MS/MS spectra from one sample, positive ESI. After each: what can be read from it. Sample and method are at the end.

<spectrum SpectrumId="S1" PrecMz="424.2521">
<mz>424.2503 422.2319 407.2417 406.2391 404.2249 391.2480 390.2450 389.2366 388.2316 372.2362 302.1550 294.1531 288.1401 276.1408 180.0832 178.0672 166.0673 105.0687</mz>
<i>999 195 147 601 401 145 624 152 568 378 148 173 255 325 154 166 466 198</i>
<ion>"C23H38NO4S+ precursor" "" "" "C23H36NO3S+ (H2O lost)" "" "" "" "" "C23H34NO2S+ (2 H2O lost)" "" "" "C16H24NO2S+ (C7H14O2 lost)" "" "C16H22NOS+ (C7H16O3 lost)" "C10H14NS+" "C10H12NS+" "C9H12NS+" ""</ion>
</spectrum>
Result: Tentative composition C23H38NO4S+. (p = 0.78). Observed at 3.0 min.

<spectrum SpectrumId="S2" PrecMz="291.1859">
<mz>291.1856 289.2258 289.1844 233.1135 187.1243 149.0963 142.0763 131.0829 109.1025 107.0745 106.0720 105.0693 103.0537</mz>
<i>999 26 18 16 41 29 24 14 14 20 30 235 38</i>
<ion>"C20H23N2+ precursor" "" "" "" "" "" "" "" "" "" "" "C8H9+ (C12H14N2 lost)" "C8H7+ (C12H16N2 lost)"</ion>
</spectrum>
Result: Ion C20H23N2+, likely [M+H]+ of C20H22N2; structure open. This scan alone may not settle the call. (p = 0.81). Observed at 3.0 min.

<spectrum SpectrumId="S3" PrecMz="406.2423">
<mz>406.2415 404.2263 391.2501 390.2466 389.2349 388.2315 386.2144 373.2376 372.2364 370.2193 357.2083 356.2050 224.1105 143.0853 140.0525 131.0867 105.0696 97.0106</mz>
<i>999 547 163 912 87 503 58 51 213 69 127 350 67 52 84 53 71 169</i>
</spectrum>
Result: Tentative composition C23H36NO3S+. Observed at 3.0 min.

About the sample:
Species: Cyanobacteria
Acquired on: maXis
Study: Cyanobacteria Plate 32 33 34
Tags: cyanobacterial extracts
MassIVE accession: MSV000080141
